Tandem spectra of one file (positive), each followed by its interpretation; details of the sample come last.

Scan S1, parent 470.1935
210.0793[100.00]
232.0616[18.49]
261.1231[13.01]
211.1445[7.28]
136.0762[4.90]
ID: Formula candidates: C21H32N3O7S+ (100% of fragment height). Observed at 1.7 min.

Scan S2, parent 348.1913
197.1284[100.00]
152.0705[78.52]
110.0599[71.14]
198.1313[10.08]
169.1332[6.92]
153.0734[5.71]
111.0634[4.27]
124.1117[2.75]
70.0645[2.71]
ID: Small ions: 152.0705 C8H10NO2+. Formula candidates: C18H26N3O4+ (87% of fragment height). Observed at 1.7 min.

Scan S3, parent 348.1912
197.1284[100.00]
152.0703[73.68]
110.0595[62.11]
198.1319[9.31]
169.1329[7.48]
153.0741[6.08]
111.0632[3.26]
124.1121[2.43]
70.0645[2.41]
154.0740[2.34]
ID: Formula candidates: C18H26N3O4+ (89% of fragment height). The first would be C18H25N3O4 as [M+H]+. Under C18H26N3O4+: fragments: 197.1284 C10H17N2O2+, 169.1329 C9H17N2O+, 152.0703 C8H10NO2+, 110.0595 C6H8NO+. Observed at 1.7 min.

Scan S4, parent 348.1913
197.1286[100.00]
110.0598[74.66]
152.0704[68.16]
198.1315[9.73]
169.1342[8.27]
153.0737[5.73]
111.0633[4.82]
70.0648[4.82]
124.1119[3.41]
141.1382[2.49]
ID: Formula candidates: C18H26N3O4+ (83% of fragment height). Observed at 1.7 min.

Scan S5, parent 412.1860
261.1236[100.00] C14H17N2O3+
110.0598[21.77] C6H8NO+
136.0755[18.80] C8H10NO+
219.1099[16.61]
152.0710[15.73] C8H10NO2+
213.1237[15.43] C10H17N2O3+
70.0647[13.13] C4H8N+
262.1265[12.34]
107.0489[9.75] C7H7O+
155.0806[7.06] C7H11N2O2+
ID: Ion C22H26N3O5+, likely [M+H]+ of C22H25N3O5; structure open. Confidence 0.87. Observed at 1.7 min.

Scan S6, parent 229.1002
181.0970[100.00] C9H13N2O2+ (CH4S lost)
125.0708[32.20] C6H9N2O+
182.1005[10.52]
229.1005[7.15] C10H17N2O2S+ precursor
70.0646[6.89] C4H8N+
153.1028[4.73] C8H13N2O+ (C2H4OS lost)
84.0440[4.07] C4H6NO+
ID: [M+H]+ of C10H16N2O2S; a weak lead is cyclo(methionylpropyl), CSCCC1NC(=O)C2CCCN2C1=O or something close to it. Confidence 0.60. Observed at 1.8 min.
Possible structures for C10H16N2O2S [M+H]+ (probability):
- cyclo(methionylpropyl), CSCCC1NC(=O)C2CCCN2C1=O (0.60)
- something else (0.40)

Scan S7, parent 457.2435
261.1234[100.00] C14H17N2O3+
197.1283[35.99] C10H17N2O2+
136.0755[18.03] C8H10NO+
262.1270[14.42]
70.0647[7.61] C4H8N+
155.0811[5.65] C7H11N2O2+
107.0491[5.19] C7H7O+
198.1310[3.95]
233.1283[2.39]
154.0728[2.18]
ID: [M+H]+ of C24H32N4O5; a weak lead is Mabetailiamide, CC(C)C1NC(=O)C2CCCN2C(=O)C(Cc2ccc(O)cc2)NC(=O)C2CCCN2C1=O or something close to it. Class: Carboxylic acids and derivatives. Confidence 0.60. Observed at 1.9 min.
Possible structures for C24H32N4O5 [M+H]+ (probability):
- Mabetailiamide, CC(C)C1NC(=O)C2CCCN2C(=O)C(Cc2ccc(O)cc2)NC(=O)C2CCCN2C1=O (0.60)
- something else (0.40)

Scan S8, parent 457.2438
261.1234[100.00] C14H17N2O3+
197.1285[36.40] C10H17N2O2+
136.0757[16.74] C8H10NO+
262.1263[14.40]
70.0647[9.95] C4H8N+
155.0815[6.34] C7H11N2O2+
107.0486[6.12] C7H7O+
198.1322[4.37]
215.1391[3.23]
233.1288[3.07]
ID: [M+H]+ of C24H32N4O5; a weak lead is Mabetailiamide, CC(C)C1NC(=O)C2CCCN2C(=O)C(Cc2ccc(O)cc2)NC(=O)C2CCCN2C1=O or something close to it. Confidence 0.60. Observed at 1.9 min.
Possible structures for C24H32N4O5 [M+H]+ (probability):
- Mabetailiamide, CC(C)C1NC(=O)C2CCCN2C(=O)C(Cc2ccc(O)cc2)NC(=O)C2CCCN2C1=O (0.60)
- something else (0.40)

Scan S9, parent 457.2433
261.1236[100.00] C14H17N2O3+
197.1282[34.64] C10H17N2O2+
136.0757[16.97] C8H10NO+
262.1261[14.26]
70.0643[12.12] C4H8N+
155.0810[6.41] C7H11N2O2+
107.0488[6.03] C7H7O+
215.1399[5.69]
217.1184[4.06] C9H17N2O4+
233.1281[3.38]
ID: [M+H]+ of C24H32N4O5; a weak lead is Mabetailiamide, CC(C)C1NC(=O)C2CCCN2C(=O)C(Cc2ccc(O)cc2)NC(=O)C2CCCN2C1=O or something close to it. Confidence 0.60. Observed at 1.9 min.
Possible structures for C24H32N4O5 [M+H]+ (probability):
- Mabetailiamide, CC(C)C1NC(=O)C2CCCN2C(=O)C(Cc2ccc(O)cc2)NC(=O)C2CCCN2C1=O (0.60)
- something else (0.40)

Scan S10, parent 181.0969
181.0970[100.00] C9H13N2O2+ precursor
155.1176[34.72]
125.0708[33.13] C6H9N2O+ (C3H4O lost)
121.0646[17.03] C8H9O+ (CH4N2O lost)
70.0646[16.24] C4H8N+
127.1229[12.42]
84.0445[6.40] C4H6NO+ (C5H7NO lost)
86.0965[4.90]
115.0545[4.23]
153.1038[4.08]
ID: The ion is C9H13N2O2+. Confidence 0.99. Observed at 2.0 min.

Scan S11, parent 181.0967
181.0972[100.00] C9H13N2O2+ precursor
155.1180[39.28]
125.0711[37.87] C6H9N2O+ (C3H4O lost)
127.1235[16.69]
70.0647[11.24] C4H8N+
121.0645[5.42] C8H9O+ (CH4N2O lost)
86.0962[5.16]
112.0625[4.92]
153.1022[4.66] C8H13N2O+ (CO lost)
98.0593[4.10] C5H8NO+ (C4H5NO lost)
ID: The ion is C9H13N2O2+. May be an in-source fragment. Confidence 0.99. Observed at 2.2 min.

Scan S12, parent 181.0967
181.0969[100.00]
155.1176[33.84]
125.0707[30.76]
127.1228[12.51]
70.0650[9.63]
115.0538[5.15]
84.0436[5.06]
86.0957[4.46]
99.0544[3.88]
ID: The ion is C9H13N2O2+. May be an in-source fragment. Observed at 2.3 min.

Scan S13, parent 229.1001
181.0969[100.00] C9H13N2O2+ (CH4S lost)
125.0707[35.91] C6H9N2O+
229.1006[13.04] C10H17N2O2S+ precursor
182.1000[9.61]
70.0643[7.22] C4H8N+
153.1018[6.16] C8H13N2O+ (C2H4OS lost)
84.0435[4.66] C4H6NO+
ID: [M+H]+ of C10H16N2O2S; a weak lead is cyclo(methionylpropyl), CSCCC1NC(=O)C2CCCN2C1=O or something close to it. Confidence 0.60. Observed at 2.3 min.
Possible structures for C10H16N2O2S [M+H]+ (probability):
- cyclo(methionylpropyl), CSCCC1NC(=O)C2CCCN2C1=O (0.60)
- something else (0.40)

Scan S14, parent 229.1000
181.0970[100.00] C9H13N2O2+ (CH4S lost)
125.0708[37.60] C6H9N2O+
229.1009[11.76] C10H17N2O2S+ precursor
182.1002[9.58]
70.0647[7.44] C4H8N+
153.1024[5.98] C8H13N2O+ (C2H4OS lost)
84.0438[3.89]
126.0740[2.07]
ID: [M+H]+ of C10H16N2O2S; a weak lead is cyclo(methionylpropyl), CSCCC1NC(=O)C2CCCN2C1=O or something close to it. Confidence 0.60. Observed at 2.3 min.
Possible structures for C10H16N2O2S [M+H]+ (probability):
- cyclo(methionylpropyl), CSCCC1NC(=O)C2CCCN2C1=O (0.60)
- something else (0.40)

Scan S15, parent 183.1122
181.0972[100.00]
155.1178[91.41] C8H15N2O+ (CO lost)
125.0704[42.14] C6H9N2O+ (C3H6O lost)
86.0960[41.60] C5H12N+ (C4H3NO2 lost)
127.1229[34.40] C7H15N2+ (C2O2 lost)
183.1121[26.66] C9H15N2O2+ precursor
70.0646[17.09] C4H8N+
99.0547[15.26] C4H7N2O+ (C5H8O lost)
112.0623[12.12]
140.1063[9.80] C8H14NO+ (HNCO lost)
ID: Ion C9H15N2O2+, likely [M+H]+ of C9H14N2O2; structure open. Confidence 0.90. Observed at 2.5 min.

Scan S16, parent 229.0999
181.0970[100.00] C9H13N2O2+ (CH4S lost)
125.0704[31.13] C6H9N2O+
182.1002[11.72]
229.1003[6.13] C10H17N2O2S+ precursor
70.0644[5.49] C4H8N+
153.1016[4.45] C8H13N2O+ (C2H4OS lost)
84.0437[3.07]
126.0740[2.13]
ID: [M+H]+ of C10H16N2O2S; a weak lead is cyclo(methionylpropyl), CSCCC1NC(=O)C2CCCN2C1=O or something close to it. Confidence 0.60. Observed at 2.5 min.
Possible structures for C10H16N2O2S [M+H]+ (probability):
- cyclo(methionylpropyl), CSCCC1NC(=O)C2CCCN2C1=O (0.60)
- something else (0.40)

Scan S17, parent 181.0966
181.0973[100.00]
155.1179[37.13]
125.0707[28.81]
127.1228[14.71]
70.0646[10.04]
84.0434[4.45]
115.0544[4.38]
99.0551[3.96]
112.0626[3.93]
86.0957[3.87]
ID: The ion is C9H13N2O2+. Observed at 2.7 min.

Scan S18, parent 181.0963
181.0972[100.00] C9H13N2O2+ precursor
155.1177[37.35]
125.0705[34.08] C6H9N2O+ (C3H4O lost)
127.1225[13.00]
70.0646[12.24] C4H8N+
84.0437[5.20] C4H6NO+ (C5H7NO lost)
112.0627[4.71]
86.0956[4.03]
115.0540[3.04]
99.0549[2.85] C4H7N2O+ (C5H6O lost)
ID: The ion is C9H13N2O2+. Confidence 0.99. Observed at 2.7 min.

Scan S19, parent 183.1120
155.1177[100.00] C8H15N2O+ (CO lost)
127.1228[40.53] C7H15N2+ (C2O2 lost)
183.1118[26.86] C9H15N2O2+ precursor
181.0971[25.73]
86.0959[15.03] C5H12N+ (C4H3NO2 lost)
99.0551[14.32] C4H7N2O+ (C5H8O lost)
112.0623[11.65]
115.0541[10.66]
156.1200[8.77]
125.0701[8.16] C6H9N2O+ (C3H6O lost)
ID: Ion C9H15N2O2+, likely [M+H]+ of C9H14N2O2; structure open. Confidence 0.77. Observed at 3.0 min.
Possible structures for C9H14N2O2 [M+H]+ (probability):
- Cyclo(dehydroala-Leu), C=C1NC(=O)C(CC(C)C)NC1=O (0.25)
- Brevibactin B, CC=C1NC(=O)C(C(C)C)NC1=O (0.04)
- something else (0.71)

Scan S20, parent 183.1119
155.1177[100.00] C8H15N2O+ (CO lost)
127.1228[35.86] C7H15N2+ (C2O2 lost)
183.1118[29.00] C9H15N2O2+ precursor
99.0547[17.38] C4H7N2O+ (C5H8O lost)
115.0537[12.40]
181.0964[12.34]
86.0959[10.03] C5H12N+ (C4H3NO2 lost)
156.1215[7.46]
87.0548[6.55] C3H7N2O+ (C6H8O lost)
112.0633[6.49]
ID: Ion C9H15N2O2+, likely [M+H]+ of C9H14N2O2; structure open. Confidence 0.78. Observed at 3.0 min.
Possible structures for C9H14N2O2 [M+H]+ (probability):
- Cyclo(dehydroala-Leu), C=C1NC(=O)C(CC(C)C)NC1=O (0.25)
- Brevibactin B, CC=C1NC(=O)C(C(C)C)NC1=O (0.04)
- something else (0.71)

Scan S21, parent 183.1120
155.1174[100.00] C8H15N2O+ (CO lost)
127.1225[42.16] C7H15N2+ (C2O2 lost)
183.1122[29.61] C9H15N2O2+ precursor
99.0547[15.41] C4H7N2O+ (C5H8O lost)
115.0534[12.10]
86.0958[10.77] C5H12N+ (C4H3NO2 lost)
181.0960[9.47]
156.1209[9.09]
112.0625[8.94]
98.0959[6.17] C6H12N+ (C3H3NO2 lost)
ID: Ion C9H15N2O2+, likely [M+H]+ of C9H14N2O2; structure open. Confidence 0.78. Observed at 3.1 min.
Possible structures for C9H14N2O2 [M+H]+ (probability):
- Cyclo(dehydroala-Leu), C=C1NC(=O)C(CC(C)C)NC1=O (0.25)
- Brevibactin B, CC=C1NC(=O)C(C(C)C)NC1=O (0.04)
- something else (0.71)

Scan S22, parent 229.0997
181.0967[100.00] C9H13N2O2+ (CH4S lost)
125.0704[38.16] C6H9N2O+
182.0998[10.12]
229.0994[9.92] C10H17N2O2S+ precursor
70.0644[6.37] C4H8N+
172.9833[5.95]
154.0198[4.20]
153.1025[4.19] C8H13N2O+ (C2H4OS lost)
ID: [M+H]+ of C10H16N2O2S; a weak lead is cyclo(methionylpropyl), CSCCC1NC(=O)C2CCCN2C1=O or something close to it. Confidence 0.60. Observed at 3.1 min.
Possible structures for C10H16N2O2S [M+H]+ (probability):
- cyclo(methionylpropyl), CSCCC1NC(=O)C2CCCN2C1=O (0.60)
- something else (0.40)

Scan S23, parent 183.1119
155.1172[100.00] C8H15N2O+ (CO lost)
127.1223[39.79] C7H15N2+ (C2O2 lost)
183.1122[25.68] C9H15N2O2+ precursor
99.0544[11.18] C4H7N2O+ (C5H8O lost)
181.0963[10.35]
156.1204[10.21]
86.0956[10.02] C5H12N+ (C4H3NO2 lost)
115.0539[9.82]
112.0624[9.62]
137.0705[5.80] C7H9N2O+ (C2H6O lost)
ID: Ion C9H15N2O2+, likely [M+H]+ of C9H14N2O2; structure open. Confidence 0.78. Observed at 3.1 min.
Possible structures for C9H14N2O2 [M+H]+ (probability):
- Cyclo(dehydroala-Leu), C=C1NC(=O)C(CC(C)C)NC1=O (0.25)
- Brevibactin B, CC=C1NC(=O)C(C(C)C)NC1=O (0.04)
- something else (0.71)

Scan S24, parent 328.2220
229.1544[100.00] C11H21N2O3+ (C5H9NO lost)
70.0642[60.89] C4H8N+
328.2221[53.27] C16H30N3O4+ precursor
197.1288[14.72] C10H17N2O2+
215.1380[13.76] C10H19N2O3+
230.1580[10.64]
72.0800[10.58] C4H10N+
169.1335[10.03] C9H17N2O+
86.0964[8.14] C5H12N+
211.1438[5.01] C11H19N2O2+
ID: [M+H]+ of C16H29N3O4; a weak lead is Diprotin B, CC(C)CC(NC(=O)C1CCCN1C(=O)C(N)C(C)C)C(=O)O or something close to it. Confidence 0.52. Observed at 3.2 min.
Possible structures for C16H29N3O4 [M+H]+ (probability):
- Diprotin B, CC(C)CC(NC(=O)C1CCCN1C(=O)C(N)C(C)C)C(=O)O (0.30)
- CCC(C)C(NC(=O)C1CCCN1C(=O)C(N)C(C)C)C(=O)O (0.11)
- something else (0.59)

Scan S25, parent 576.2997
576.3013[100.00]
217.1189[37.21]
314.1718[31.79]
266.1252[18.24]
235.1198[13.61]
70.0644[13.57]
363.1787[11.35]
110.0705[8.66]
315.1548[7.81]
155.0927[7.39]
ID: Small ions: 110.0705 C5H8N3+, 70.0644 C4H8N+. Observed at 3.2 min.

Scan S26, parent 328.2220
229.1549[100.00] C11H21N2O3+ (C5H9NO lost)
70.0643[71.92] C4H8N+
328.2232[69.38] C16H30N3O4+ precursor
197.1286[19.60] C10H17N2O2+
215.1392[17.31] C10H19N2O3+
72.0798[13.88] C4H10N+
169.1330[13.32] C9H17N2O+
230.1568[9.74]
86.0959[6.17] C5H12N+
244.1280[6.06] C10H18N3O4+ (C6H12 lost)
ID: [M+H]+ of C16H29N3O4; a weak lead is Diprotin B, CC(C)CC(NC(=O)C1CCCN1C(=O)C(N)C(C)C)C(=O)O or something close to it. Confidence 0.52. Observed at 3.2 min.
Possible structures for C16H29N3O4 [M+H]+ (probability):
- Diprotin B, CC(C)CC(NC(=O)C1CCCN1C(=O)C(N)C(C)C)C(=O)O (0.30)
- CCC(C)C(NC(=O)C1CCCN1C(=O)C(N)C(C)C)C(=O)O (0.11)
- something else (0.59)

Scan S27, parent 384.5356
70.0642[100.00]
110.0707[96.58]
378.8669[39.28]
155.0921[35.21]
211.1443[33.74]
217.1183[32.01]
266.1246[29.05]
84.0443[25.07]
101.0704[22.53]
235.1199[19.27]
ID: Small ions: 101.0704 C4H9N2O+, 84.0443 C4H6NO+, 70.0642 C4H8N+. Observed at 3.2 min.

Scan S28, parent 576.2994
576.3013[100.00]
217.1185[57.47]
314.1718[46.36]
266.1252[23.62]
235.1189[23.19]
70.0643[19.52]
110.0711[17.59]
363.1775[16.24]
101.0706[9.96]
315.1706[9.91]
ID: Small ions: 101.0706 C4H9N2O+, 70.0643 C4H8N+. Observed at 3.2 min.

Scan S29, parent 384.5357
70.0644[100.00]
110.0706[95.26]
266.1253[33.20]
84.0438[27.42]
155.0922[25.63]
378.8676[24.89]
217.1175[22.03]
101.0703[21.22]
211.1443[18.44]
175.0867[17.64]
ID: Small ions: 110.0706 C5H8N3+, 101.0703 C4H9N2O+, 84.0438 C4H6NO+, 70.0644 C4H8N+. Observed at 3.2 min.

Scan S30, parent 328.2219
229.1547[100.00] C11H21N2O3+ (C5H9NO lost)
70.0644[60.11] C4H8N+
328.2233[58.98] C16H30N3O4+ precursor
197.1286[16.17] C10H17N2O2+
230.1572[13.92]
215.1391[13.10] C10H19N2O3+
72.0800[8.19] C4H10N+
169.1332[8.00] C9H17N2O+
86.0956[5.28] C5H12N+
244.1279[4.65] C10H18N3O4+ (C6H12 lost)
ID: [M+H]+ of C16H29N3O4; a weak lead is Diprotin B, CC(C)CC(NC(=O)C1CCCN1C(=O)C(N)C(C)C)C(=O)O or something close to it. Class: Carboxylic acids and derivatives. Confidence 0.52. Observed at 3.2 min.
Possible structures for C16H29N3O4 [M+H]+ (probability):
- Diprotin B, CC(C)CC(NC(=O)C1CCCN1C(=O)C(N)C(C)C)C(=O)O (0.30)
- CCC(C)C(NC(=O)C1CCCN1C(=O)C(N)C(C)C)C(=O)O (0.11)
- something else (0.59)

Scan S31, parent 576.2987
576.3008[100.00] C23H42N7O10+ precursor
217.1182[61.28]
314.1707[48.85]
266.1247[23.90] C11H16N5O3+
235.1194[23.62]
70.0645[19.58] C4H8N+
110.0710[18.91] C5H8N3+
363.1782[17.91]
155.0919[9.45] C6H11N4O+
315.1544[9.20]
ID: Best ion formula, uncertain: C23H42N7O10+. This spectrum alone may not be enough to confirm it. Confidence 0.66. Observed at 3.3 min.

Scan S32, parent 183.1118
155.1173[100.00] C8H15N2O+ (CO lost)
127.1223[40.62] C7H15N2+ (C2O2 lost)
183.1118[24.99] C9H15N2O2+ precursor
86.0958[11.12] C5H12N+ (C4H3NO2 lost)
156.1208[10.30]
112.0624[9.97]
99.0549[9.27] C4H7N2O+ (C5H8O lost)
115.0535[8.84]
98.0958[6.39] C6H12N+ (C3H3NO2 lost)
137.0701[3.93]
ID: Ion C9H15N2O2+, likely [M+H]+ of C9H14N2O2; structure open. Confidence 0.78. Observed at 3.3 min.
Possible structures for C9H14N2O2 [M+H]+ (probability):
- Cyclo(dehydroala-Leu), C=C1NC(=O)C(CC(C)C)NC1=O (0.25)
- Brevibactin B, CC=C1NC(=O)C(C(C)C)NC1=O (0.04)
- something else (0.71)

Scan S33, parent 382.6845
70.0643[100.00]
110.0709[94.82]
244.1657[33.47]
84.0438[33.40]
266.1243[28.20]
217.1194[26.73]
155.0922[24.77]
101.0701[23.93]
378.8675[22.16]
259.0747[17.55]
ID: Small ions: 101.0701 C4H9N2O+, 84.0438 C4H6NO+, 70.0643 C4H8N+. Observed at 3.3 min.

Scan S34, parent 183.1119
155.1176[100.00] C8H15N2O+ (CO lost)
127.1224[39.04] C7H15N2+ (C2O2 lost)
183.1124[24.52] C9H15N2O2+ precursor
156.1207[10.46]
86.0957[9.22] C5H12N+ (C4H3NO2 lost)
112.0627[8.83]
99.0551[7.40] C4H7N2O+ (C5H8O lost)
98.0960[5.46] C6H12N+ (C3H3NO2 lost)
115.0537[3.85]
128.1252[3.50]
ID: Ion C9H15N2O2+, likely [M+H]+ of C9H14N2O2; structure open. Confidence 0.78. Observed at 3.4 min.
Possible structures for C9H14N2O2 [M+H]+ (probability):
- Cyclo(dehydroala-Leu), C=C1NC(=O)C(CC(C)C)NC1=O (0.25)
- Brevibactin B, CC=C1NC(=O)C(C(C)C)NC1=O (0.04)
- something else (0.71)

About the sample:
Sample origin: Burkholderia
Acquired on: impact
This injection: extract: ethyl acetate; treatment: untreated control; time: 48 h; strain: Burkholderia cenocepacia J2315; medium: LB
Title: Burkholderia trimethoprim LB
